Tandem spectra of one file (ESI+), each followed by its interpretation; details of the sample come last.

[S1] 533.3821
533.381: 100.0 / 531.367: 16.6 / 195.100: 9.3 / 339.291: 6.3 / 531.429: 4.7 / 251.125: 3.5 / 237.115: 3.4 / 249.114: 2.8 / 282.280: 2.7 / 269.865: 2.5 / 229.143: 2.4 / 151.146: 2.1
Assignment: Ion formula probably C30H54NaO6+. Another ion of the same compound would help confirm this. Observed at 583 s.

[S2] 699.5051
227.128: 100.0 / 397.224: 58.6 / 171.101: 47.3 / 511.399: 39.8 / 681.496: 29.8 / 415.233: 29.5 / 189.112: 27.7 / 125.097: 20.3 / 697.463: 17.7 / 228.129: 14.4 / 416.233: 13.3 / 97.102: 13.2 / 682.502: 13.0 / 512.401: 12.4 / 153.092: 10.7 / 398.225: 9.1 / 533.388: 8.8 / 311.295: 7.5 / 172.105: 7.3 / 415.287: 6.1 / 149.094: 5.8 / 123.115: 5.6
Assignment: Mass differences fit H2O to 681.496. Fragment formulas: 227.128 C12H19O4+, 171.101 C9H15O3+. Likely formula C39H70O10 ([M+H]+, ion C39H71O10+). Observed at 601 s.

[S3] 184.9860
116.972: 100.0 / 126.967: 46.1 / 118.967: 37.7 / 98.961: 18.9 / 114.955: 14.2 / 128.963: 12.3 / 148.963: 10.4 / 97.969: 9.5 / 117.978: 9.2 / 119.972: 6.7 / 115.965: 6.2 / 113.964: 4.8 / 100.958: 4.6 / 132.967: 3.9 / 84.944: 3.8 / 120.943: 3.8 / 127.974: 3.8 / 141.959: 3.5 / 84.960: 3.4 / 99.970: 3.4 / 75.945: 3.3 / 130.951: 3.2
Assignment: Likely inorganic or metal-containing ion. Observed at 795 s.

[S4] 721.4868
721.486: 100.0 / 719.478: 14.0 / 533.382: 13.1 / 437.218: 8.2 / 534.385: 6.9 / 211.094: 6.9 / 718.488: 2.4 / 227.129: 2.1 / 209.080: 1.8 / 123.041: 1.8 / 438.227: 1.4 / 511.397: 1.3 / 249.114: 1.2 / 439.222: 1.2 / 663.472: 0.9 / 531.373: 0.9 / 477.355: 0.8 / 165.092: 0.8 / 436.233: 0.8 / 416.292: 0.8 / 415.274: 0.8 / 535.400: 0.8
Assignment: Ion formula probably C39H70NaO10+. Another ion of the same compound would help confirm this. Observed at 600 s.

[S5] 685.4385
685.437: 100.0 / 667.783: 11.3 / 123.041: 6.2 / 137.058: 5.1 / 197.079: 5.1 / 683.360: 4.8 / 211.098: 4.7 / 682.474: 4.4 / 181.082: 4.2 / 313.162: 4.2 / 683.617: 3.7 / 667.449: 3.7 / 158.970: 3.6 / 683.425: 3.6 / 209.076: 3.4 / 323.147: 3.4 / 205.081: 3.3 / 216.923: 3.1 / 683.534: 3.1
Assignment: Ion formula probably C42H63NaO4P+. Another ion of the same compound would help confirm this. Observed at 713 s.

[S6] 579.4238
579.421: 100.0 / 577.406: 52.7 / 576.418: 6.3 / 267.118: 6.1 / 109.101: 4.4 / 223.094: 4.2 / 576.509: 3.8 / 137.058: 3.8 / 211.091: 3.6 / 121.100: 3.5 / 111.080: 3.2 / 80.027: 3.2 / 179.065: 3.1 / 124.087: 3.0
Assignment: By mass alone: 124.087 C6H10N3+, 111.080 C7H11O+, 109.101 C8H13+. Observed at 608 s.

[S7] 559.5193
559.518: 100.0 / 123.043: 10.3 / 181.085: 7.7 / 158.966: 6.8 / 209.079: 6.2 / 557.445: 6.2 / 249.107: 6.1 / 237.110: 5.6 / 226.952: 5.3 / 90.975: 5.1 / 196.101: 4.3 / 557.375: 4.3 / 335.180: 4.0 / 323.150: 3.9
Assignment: Likely inorganic or metal-containing ion. A better scan would help confirm this. Observed at 756 s.

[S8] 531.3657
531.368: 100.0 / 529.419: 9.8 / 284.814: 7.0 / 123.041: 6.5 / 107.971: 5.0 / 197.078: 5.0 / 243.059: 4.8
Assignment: Peaks explained: 197.078 C8H14NaO4+, 123.041 C5H8NaO2+. Ion formula probably C30H52NaO6+. Observed at 625 s.

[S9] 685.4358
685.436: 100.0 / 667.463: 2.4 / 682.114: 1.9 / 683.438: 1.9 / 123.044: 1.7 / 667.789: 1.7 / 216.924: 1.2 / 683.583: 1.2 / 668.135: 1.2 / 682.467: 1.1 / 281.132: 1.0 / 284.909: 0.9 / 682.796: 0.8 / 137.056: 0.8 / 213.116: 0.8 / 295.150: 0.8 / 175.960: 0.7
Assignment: The ion is C42H63NaO4P+. Another ion of the same compound would help confirm this. Observed at 714 s.

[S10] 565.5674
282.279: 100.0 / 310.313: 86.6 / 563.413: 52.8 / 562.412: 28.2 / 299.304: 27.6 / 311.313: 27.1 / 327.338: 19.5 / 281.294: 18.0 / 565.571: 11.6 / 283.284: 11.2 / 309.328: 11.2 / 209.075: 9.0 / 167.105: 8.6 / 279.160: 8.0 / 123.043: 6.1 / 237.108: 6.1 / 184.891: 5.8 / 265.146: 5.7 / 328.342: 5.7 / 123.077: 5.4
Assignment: Ion formula probably C36H73N2O2+. The call may need more than this one scan. Observed at 600 s.

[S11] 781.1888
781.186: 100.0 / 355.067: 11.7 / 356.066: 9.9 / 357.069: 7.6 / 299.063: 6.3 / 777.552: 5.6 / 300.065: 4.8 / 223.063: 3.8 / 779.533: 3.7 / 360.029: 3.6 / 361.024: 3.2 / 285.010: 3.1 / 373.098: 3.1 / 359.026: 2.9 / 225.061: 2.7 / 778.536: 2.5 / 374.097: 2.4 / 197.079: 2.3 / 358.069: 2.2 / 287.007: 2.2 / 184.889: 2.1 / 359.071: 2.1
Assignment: Likely siloxane background ion. Observed at 635 s.

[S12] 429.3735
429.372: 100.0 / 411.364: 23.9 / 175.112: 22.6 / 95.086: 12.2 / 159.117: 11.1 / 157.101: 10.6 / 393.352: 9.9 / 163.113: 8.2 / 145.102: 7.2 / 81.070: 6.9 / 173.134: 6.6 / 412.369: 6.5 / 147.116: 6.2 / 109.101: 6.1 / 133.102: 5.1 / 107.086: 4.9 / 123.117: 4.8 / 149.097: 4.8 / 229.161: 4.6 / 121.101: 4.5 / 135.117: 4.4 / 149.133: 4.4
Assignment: Mass differences fit H2O to 411.364. Fragment formulas: 411.364 C29H47O+, 175.112 C12H15O+, 95.086 C7H11+. Tentatively CCC(CCC(C)C1CCC2C3C(=O)C=C4CC(O)CCC4(C)C3CCC12C)C(C)C or a related isomer (C29H48O2, [M+H]+). Observed at 599 s.
Possible structures for C29H48O2 [M+H]+ (probability): CCC(CCC(C)C1CCC2C3C(=O)C=C4CC(O)CCC4(C)C3CCC12C)C(C)C, p=0.24 | 6alpha-hydroxystigmast-4-en-3-one, CCC(CCC(C)C1CCC2C3CC(O)C4=CC(=O)CCC4(C)C3CCC12C)C(C)C, p=0.10 | CCC(CCC(C)C1CCC2C3C(C=O)=C4CC(O)CCC4(C)C3CCC12C)C(C)C, p=0.05 | none of these, p=0.61

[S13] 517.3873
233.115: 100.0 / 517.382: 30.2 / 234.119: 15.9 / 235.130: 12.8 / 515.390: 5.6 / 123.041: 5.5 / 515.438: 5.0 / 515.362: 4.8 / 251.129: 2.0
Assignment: Peaks explained: 235.130 C12H20NaO3+, 233.115 C12H18NaO3+. Likely formula C30H54O5 ([M+Na]+, ion C30H54NaO5+). Observed at 617 s.

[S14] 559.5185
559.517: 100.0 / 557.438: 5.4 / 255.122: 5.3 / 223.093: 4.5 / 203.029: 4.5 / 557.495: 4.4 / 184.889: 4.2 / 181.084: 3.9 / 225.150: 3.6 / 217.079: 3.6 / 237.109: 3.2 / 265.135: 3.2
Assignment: Likely inorganic or metal-containing ion. A better scan would help confirm this. Observed at 752 s.

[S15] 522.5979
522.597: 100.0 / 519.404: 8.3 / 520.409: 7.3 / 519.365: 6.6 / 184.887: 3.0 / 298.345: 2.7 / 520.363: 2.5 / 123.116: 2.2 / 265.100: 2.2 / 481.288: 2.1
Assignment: Ion formula probably C36H76N+. Observed at 597 s.

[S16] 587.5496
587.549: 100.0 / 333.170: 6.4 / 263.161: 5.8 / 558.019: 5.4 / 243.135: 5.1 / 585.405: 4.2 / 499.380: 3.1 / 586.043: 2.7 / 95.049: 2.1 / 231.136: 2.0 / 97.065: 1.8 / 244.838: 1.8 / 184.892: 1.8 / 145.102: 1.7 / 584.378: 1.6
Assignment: The ion is C36H72N2NaO2+. Another ion of the same compound would help confirm this. Observed at 584 s.

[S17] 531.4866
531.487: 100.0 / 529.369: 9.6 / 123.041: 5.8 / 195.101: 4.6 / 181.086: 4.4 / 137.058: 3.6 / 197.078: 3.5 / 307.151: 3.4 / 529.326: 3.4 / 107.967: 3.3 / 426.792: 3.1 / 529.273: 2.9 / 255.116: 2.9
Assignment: The ion is C32H64N2NaO2+. Another ion of the same compound would help confirm this. Observed at 675 s.

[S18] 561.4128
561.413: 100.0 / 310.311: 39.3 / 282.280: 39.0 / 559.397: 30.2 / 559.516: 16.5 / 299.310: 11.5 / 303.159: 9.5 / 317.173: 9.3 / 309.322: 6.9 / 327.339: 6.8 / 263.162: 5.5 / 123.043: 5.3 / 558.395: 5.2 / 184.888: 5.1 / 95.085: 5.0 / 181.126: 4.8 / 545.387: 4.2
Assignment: By mass alone: 95.085 C7H11+. Observed at 602 s.

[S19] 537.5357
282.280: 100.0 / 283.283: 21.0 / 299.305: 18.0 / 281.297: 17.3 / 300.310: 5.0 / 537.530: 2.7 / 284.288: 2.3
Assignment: Fragments: 299.305 C18H39N2O+, 282.280 C18H36NO+. Tentatively N-[2-(hexadecanoylamino)ethyl]hexadecanamide, CCCCCCCCCCCCCCCC(=O)NCCNC(=O)CCCCCCCCCCCCCCC or a related isomer (C34H68N2O2, [M+H]+). Class: Fatty Acyls. Observed at 721 s.
Possible structures for C34H68N2O2 [M+H]+ (probability): N-[2-(hexadecanoylamino)ethyl]hexadecanamide, CCCCCCCCCCCCCCCC(=O)NCCNC(=O)CCCCCCCCCCCCCCC, p=0.68 | none of these, p=0.32

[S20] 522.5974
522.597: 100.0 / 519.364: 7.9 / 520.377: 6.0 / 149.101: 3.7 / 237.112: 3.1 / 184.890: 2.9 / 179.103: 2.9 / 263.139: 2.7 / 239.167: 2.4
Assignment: Ion formula probably C36H76N+. Observed at 592 s.

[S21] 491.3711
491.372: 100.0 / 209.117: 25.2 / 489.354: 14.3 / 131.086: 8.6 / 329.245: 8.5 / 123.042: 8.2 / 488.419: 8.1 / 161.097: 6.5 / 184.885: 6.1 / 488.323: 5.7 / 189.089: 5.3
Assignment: By mass alone: 131.086 C10H11+. Observed at 603 s.

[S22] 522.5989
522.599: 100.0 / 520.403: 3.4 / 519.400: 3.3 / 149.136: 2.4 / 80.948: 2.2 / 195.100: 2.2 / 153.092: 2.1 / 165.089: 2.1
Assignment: Ion formula probably C36H76N+. A better scan would help confirm this. Observed at 604 s.

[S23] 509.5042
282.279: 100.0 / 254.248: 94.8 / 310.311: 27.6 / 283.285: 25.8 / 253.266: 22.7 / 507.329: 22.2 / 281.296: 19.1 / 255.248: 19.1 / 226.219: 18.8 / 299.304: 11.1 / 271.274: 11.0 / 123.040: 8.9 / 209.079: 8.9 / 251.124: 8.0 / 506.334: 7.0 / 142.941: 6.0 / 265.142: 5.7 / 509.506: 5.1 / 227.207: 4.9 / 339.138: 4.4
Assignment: Formula candidates: C32H65N2O2+ (41% of fragment height). The first would be C32H64N2O2 as [M+H]+. Under C32H65N2O2+: main product ions: 310.311 C20H40NO+, 282.279 C18H36NO+, 281.296 C18H37N2+, 271.274 C16H35N2O+, 254.248 C16H32NO+. Observed at 674 s.

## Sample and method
Sample origin: Homo sapiens
Instrument: maXis
Preparation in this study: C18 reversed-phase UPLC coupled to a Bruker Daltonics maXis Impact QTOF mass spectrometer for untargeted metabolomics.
Method: C18 RP-UPLC, Bruker maXis Impact
Data set: ONR Fecal match - ONR Plasma match
